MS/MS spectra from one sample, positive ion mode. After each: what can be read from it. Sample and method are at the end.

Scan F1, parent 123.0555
# ++++, above 50% of base peak
123.056 [C6H7N2O+ precursor]
# +++, 20-50%
80.049 [C5H6N+ (HNCO lost)]
# ++, 5-20%
96.045 [C5H6NO+ (HCN lost)]
# +, below 5%
78.035,79.054,81.054,81.068,105.052,106.031,112.042
[M+H]+ of C6H6N2O, probably Nicotinamide, NC(=O)c1cccnc1. Likely class: Pyridines and derivatives. This scan alone may not settle the call. Confidence 0.88. Observed at 3.5 min.
Possible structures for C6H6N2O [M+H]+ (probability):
Nicotinamide, NC(=O)c1cccnc1: 88%
not listed: 12%

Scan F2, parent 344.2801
# ++++, above 50% of base peak
79.054 [C6H7+],81.070 [C6H9+],83.086 [C6H11+],91.054 [C7H7+],93.070 [C7H9+],97.101 [C7H13+],107.086 [C8H11+],125.096 [C8H13O+]
# +++, 20-50%
95.050 [C6H7O+],95.086 [C7H11+]
C19H38NO4+; most likely C19H34O4 as [M+NH4]+. No structure assigned. Confidence 0.88. Observed at 3.5 min.

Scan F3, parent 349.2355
# ++++, above 50% of base peak
349.235 [C19H34NaO4+ precursor]
# +++, 20-50%
91.054 [C7H7+],105.069 [C8H9+]
# ++, 5-20%
79.055 [C6H7+],81.070 [C6H9+],105.046,107.050 [C7H7O+],119.085 [C9H11+],159.118 [C12H15+],347.221
C19H34NaO4+; most likely C19H34O4 as [M+Na]+. No structure assigned. This ion alone may not settle the call. Confidence 0.85. Observed at 3.5 min.

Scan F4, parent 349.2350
# ++++, above 50% of base peak
349.236 [C19H34NaO4+ precursor]
# ++, 5-20%
79.054 [C6H7+],81.070 [C6H9+],91.052,93.071 [C7H9+],105.045,105.070 [C8H9+],107.049 [C7H7O+],131.087 [C10H11+],347.220
C19H34NaO4+; most likely C19H34O4 as [M+Na]+. No structure assigned. This ion alone may not settle the call. Confidence 0.84. Observed at 3.5 min.

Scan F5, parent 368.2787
# ++++, above 50% of base peak
308.258 [C19H34NO2+ (C2H4O2 lost)],368.279 [C21H38NO4+ precursor]
# +++, 20-50%
79.054 [C6H7+],81.033 [C5H5O+],81.070 [C6H9+],91.054 [C7H7+],93.069 [C7H9+],107.085 [C8H11+],276.231 [C18H30NO+ (C3H8O3 lost)]
# ++, 5-20%
82.066
Ion formula C21H38NO4+; adduct and structure open. This scan alone may not settle the call. Confidence 0.97. Observed at 3.5 min.

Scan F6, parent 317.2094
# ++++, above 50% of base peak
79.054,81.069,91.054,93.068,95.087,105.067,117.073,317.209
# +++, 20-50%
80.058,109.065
Best ion formula, uncertain: C20H29O3+. Much of the strong signal is not assigned to this ion. Observed at 3.6 min.

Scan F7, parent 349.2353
# ++++, above 50% of base peak
349.236 [C19H34NaO4+ precursor]
# ++, 5-20%
79.055 [C6H7+],81.070 [C6H9+],91.053,93.068,105.044,105.070 [C8H9+],107.087,119.086 [C9H11+],347.220
C19H34NaO4+; most likely C19H34O4 as [M+Na]+. No structure assigned. Likely class: Fatty Acyls. This ion alone may not settle the call. Confidence 0.79. Observed at 3.7 min.

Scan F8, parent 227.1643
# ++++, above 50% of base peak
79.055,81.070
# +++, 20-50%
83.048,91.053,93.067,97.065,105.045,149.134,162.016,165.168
Best ion formula, uncertain: C13H23O3+. Observed at 3.7 min.

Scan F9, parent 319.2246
# ++++, above 50% of base peak
91.054 [C7H7+],319.226 [C20H31O3+ precursor]
# +++, 20-50%
79.055 [C6H7+],317.211
# ++, 5-20%
93.071 [C7H9+],95.084 [C7H11+],105.044,107.048 [C7H7O+],107.086 [C8H11+],119.085 [C9H11+]
Best ion formula, uncertain: C20H31O3+. Confidence 0.86. Observed at 3.7 min.

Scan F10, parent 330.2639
# ++++, above 50% of base peak
81.070 [C6H9+],95.085 [C7H11+]
# +++, 20-50%
79.055 [C6H7+],91.054 [C7H7+],93.070 [C7H9+],105.069 [C8H9+],107.086 [C8H11+],109.101 [C8H13+],128.062
# ++, 5-20%
277.217 [C18H29O2+ (2 H2O + NH3 lost)]
Best ion formula, uncertain: C18H36NO4+. Confidence 0.59. Observed at 3.7 min.

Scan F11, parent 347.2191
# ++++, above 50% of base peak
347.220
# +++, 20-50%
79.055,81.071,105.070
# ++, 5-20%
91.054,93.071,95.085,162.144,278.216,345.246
Ion formula C21H31O4+; adduct and structure open. This scan alone may not settle the call. Observed at 3.8 min.

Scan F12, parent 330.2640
# ++++, above 50% of base peak
81.069 [C6H9+],91.054 [C7H7+],93.071 [C7H9+]
# +++, 20-50%
79.053 [C6H7+],83.083,105.043,105.068 [C8H9+],119.084 [C9H11+],133.100 [C10H13+],293.211
Best ion formula, uncertain: C18H36NO4+. Confidence 0.86. Observed at 3.8 min.

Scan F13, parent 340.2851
# ++++, above 50% of base peak
79.055 [C6H7+],81.069 [C6H9+],83.086 [C6H11+],91.054 [C7H7+],109.102 [C8H13+],280.263 [C18H34NO+ (C2H4O2 lost)],298.273 [C18H36NO2+ (C2H2O lost)],340.283 [C20H38NO3+ precursor]
# +++, 20-50%
95.050 [C6H7O+],105.068
C20H38NO3+; most likely C20H37NO3 as [M+H]+. No structure assigned. Confidence 0.79. Observed at 3.8 min.

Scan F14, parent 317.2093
# ++++, above 50% of base peak
81.070 [C6H9+],91.054 [C7H7+]
# +++, 20-50%
95.084 [C7H11+],105.070 [C8H9+],107.085 [C8H11+],117.070 [C9H9+],119.085 [C9H11+],129.070 [C10H9+],133.102 [C10H13+],317.206
Best ion formula, uncertain: C20H29O3+. Confidence 0.86. Observed at 3.8 min.

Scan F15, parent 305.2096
# ++++, above 50% of base peak
79.053 [C6H7+],81.069 [C6H9+],91.054 [C7H7+],93.069 [C7H9+],105.070 [C8H9+]
# +++, 20-50%
95.049 [C6H7O+],95.085 [C7H11+],107.084 [C8H11+],117.071 [C9H9+],131.087 [C10H11+]
Best ion formula, uncertain: C19H29O3+. This scan alone may not settle the call. Confidence 0.84. Observed at 3.8 min.

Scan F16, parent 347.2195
# ++++, above 50% of base peak
347.219 [C21H31O4+ precursor]
# +++, 20-50%
79.054 [C6H7+]
# ++, 5-20%
81.070 [C6H9+],91.053 [C7H7+],93.070 [C7H9+],95.049 [C6H7O+],95.086 [C7H11+],129.072,176.152,345.208
Ion formula C21H31O4+; adduct and structure open. This scan alone may not settle the call. Confidence 0.95. Observed at 3.8 min.

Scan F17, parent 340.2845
# ++++, above 50% of base peak
79.055 [C6H7+],81.070 [C6H9+],91.054 [C7H7+],93.070 [C7H9+],95.086 [C7H11+]
# +++, 20-50%
83.085 [C6H11+],105.070 [C8H9+],142.161 [C9H20N+],280.269,298.277 [C18H36NO2+ (C2H2O lost)]
C20H38NO3+; most likely C20H37NO3 as [M+H]+. No structure assigned. Confidence 0.80. Observed at 3.8 min.

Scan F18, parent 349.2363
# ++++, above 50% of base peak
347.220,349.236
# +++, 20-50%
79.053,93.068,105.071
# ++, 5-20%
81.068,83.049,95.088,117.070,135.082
Best ion formula, uncertain: C21H33O4+. Observed at 3.8 min.

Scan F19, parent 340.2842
# ++++, above 50% of base peak
79.054 [C6H7+],81.070 [C6H9+],91.054 [C7H7+],117.071 [C9H9+],298.277 [C18H36NO2+ (C2H2O lost)],340.285 [C20H38NO3+ precursor]
# +++, 20-50%
83.051,95.086 [C7H11+],280.263 [C18H34NO+ (C2H4O2 lost)],293.214
Best ion formula, uncertain: C20H38NO3+. Confidence 0.87. Observed at 3.8 min.

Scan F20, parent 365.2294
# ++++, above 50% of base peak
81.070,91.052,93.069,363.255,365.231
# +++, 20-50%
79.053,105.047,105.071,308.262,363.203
Fragments with one fitting formula: 81.070 C6H9+. No formula scored well. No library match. Observed at 3.8 min.

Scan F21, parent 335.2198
# ++++, above 50% of base peak
79.054 [C6H7+],91.053,333.205,335.222 [C18H32NaO4+ precursor]
# +++, 20-50%
81.069,83.085 [C6H11+],105.068,129.069 [C10H9+],131.086 [C10H11+],147.117 [C11H15+]
Best ion formula, uncertain: C18H32NaO4+. This ion alone may not settle the call. Confidence 0.84. Observed at 3.8 min.

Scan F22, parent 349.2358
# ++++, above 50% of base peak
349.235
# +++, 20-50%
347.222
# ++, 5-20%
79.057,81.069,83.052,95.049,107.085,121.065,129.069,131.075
Best ion formula, uncertain: C21H33O4+. Observed at 3.9 min.

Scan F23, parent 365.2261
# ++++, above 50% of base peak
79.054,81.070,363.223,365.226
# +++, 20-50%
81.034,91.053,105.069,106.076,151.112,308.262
Fragments with one fitting formula: 81.070 C6H9+. No formula scored well. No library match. Observed at 3.9 min.

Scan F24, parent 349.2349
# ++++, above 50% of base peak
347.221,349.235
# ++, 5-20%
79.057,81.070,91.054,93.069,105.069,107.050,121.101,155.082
Best ion formula, uncertain: C21H33O4+. This scan alone may not settle the call. Observed at 3.9 min.

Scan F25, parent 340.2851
# ++++, above 50% of base peak
79.054 [C6H7+],81.070 [C6H9+],91.054 [C7H7+]
# +++, 20-50%
95.086 [C7H11+],105.044,105.068,128.062,275.201,293.211,298.277 [C18H36NO2+ (C2H2O lost)]
Best ion formula, uncertain: C20H38NO3+. Confidence 0.71. Observed at 3.9 min.

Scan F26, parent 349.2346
# ++++, above 50% of base peak
349.235 [C21H33O4+ precursor]
# +++, 20-50%
347.219
# ++, 5-20%
79.872,91.053 [C7H7+],93.071 [C7H9+],95.048 [C6H7O+],95.086 [C7H11+],105.068 [C8H9+],111.082 [C7H11O+],131.085 [C10H11+]
Best ion formula, uncertain: C21H33O4+. This scan alone may not settle the call. Confidence 0.86. Observed at 3.9 min.

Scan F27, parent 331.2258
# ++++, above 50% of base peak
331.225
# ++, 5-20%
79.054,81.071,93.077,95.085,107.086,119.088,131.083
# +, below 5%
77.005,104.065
Best ion formula, uncertain: C21H31O3+. Observed at 3.9 min.

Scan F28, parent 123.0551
# ++++, above 50% of base peak
80.049 [C5H6N+ (HNCO lost)],123.055 [C6H7N2O+ precursor]
# ++, 5-20%
78.035 [C5H4N+ (CH3NO lost)],96.043 [C5H6NO+ (HCN lost)],105.046 [C6H5N2+ (H2O lost)]
# +, below 5%
81.048,106.030
[M+H]+ of C6H6N2O, probably Nicotinamide, NC(=O)c1cccnc1. Likely class: Pyridines and derivatives. Confidence 0.90. Observed at 4.0 min.
Possible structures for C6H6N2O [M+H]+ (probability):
Nicotinamide, NC(=O)c1cccnc1: 90%
not listed: 10%

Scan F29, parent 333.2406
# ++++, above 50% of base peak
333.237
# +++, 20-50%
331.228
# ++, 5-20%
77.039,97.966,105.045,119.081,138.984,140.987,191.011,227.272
Ion formula C19H34NaO3+; adduct and structure open. This ion alone may not settle the call. Observed at 4.1 min.

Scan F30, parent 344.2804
# ++++, above 50% of base peak
79.054 [C6H7+],81.071 [C6H9+],95.085 [C7H11+]
# +++, 20-50%
91.055 [C7H7+],93.070 [C7H9+],105.047,105.072,107.085 [C8H11+],119.084 [C9H11+],277.219 [C18H29O2+ (CH9NO2 lost)]
C19H38NO4+; most likely C19H34O4 as [M+NH4]+. No structure assigned. Confidence 0.89. Observed at 4.1 min.

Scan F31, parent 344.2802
# ++++, above 50% of base peak
79.054 [C6H7+],81.070 [C6H9+],91.055 [C7H7+],93.069 [C7H9+]
# +++, 20-50%
83.086 [C6H11+],105.044,105.071 [C8H9+],107.086 [C8H11+],125.096 [C8H13O+],293.208
C19H38NO4+; most likely C19H34O4 as [M+NH4]+. No structure assigned. Confidence 0.87. Observed at 4.2 min.

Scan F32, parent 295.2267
# ++++, above 50% of base peak
79.054 [C6H7+],81.033 [C5H5O+],81.070 [C6H9+],93.071 [C7H9+],95.085 [C7H11+]
# +++, 20-50%
83.049 [C5H7O+],91.054 [C7H7+],95.049 [C6H7O+],179.145 [C12H19O+],277.216 [C18H29O2+ (H2O lost)]
Ion formula C18H31O3+; adduct and structure open. This scan alone may not settle the call. Confidence 0.98. Observed at 4.2 min.

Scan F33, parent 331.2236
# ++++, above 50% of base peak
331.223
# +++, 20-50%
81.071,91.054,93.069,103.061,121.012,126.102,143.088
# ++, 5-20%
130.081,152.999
Ion formula C19H32NaO3+; adduct and structure open. This ion alone may not settle the call. Observed at 4.2 min.

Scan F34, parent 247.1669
# ++++, above 50% of base peak
124.088 [C6H10N3+]
# +++, 20-50%
83.059 [C4H7N2+],93.070 [C7H9+],125.092
# ++, 5-20%
82.040 [C3H4N3+],105.046 [C6H5N2+],107.060 [C6H7N2+],148.088 [C8H10N3+ (C4H9N3 lost)],165.113 [C8H13N4+ (C4H6N2 lost)],231.137 [C11H15N6+ (CH4 lost)]
Best ion formula, uncertain: C12H19N6+. Confidence 0.85. Observed at 4.2 min.

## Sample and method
Species: Mus musculus
Acquired on: maXis
Preparation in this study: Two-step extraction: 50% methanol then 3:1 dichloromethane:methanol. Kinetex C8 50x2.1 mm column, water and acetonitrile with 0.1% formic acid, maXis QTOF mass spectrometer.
Material: heart tissue
Health: uninfected control
Dataset: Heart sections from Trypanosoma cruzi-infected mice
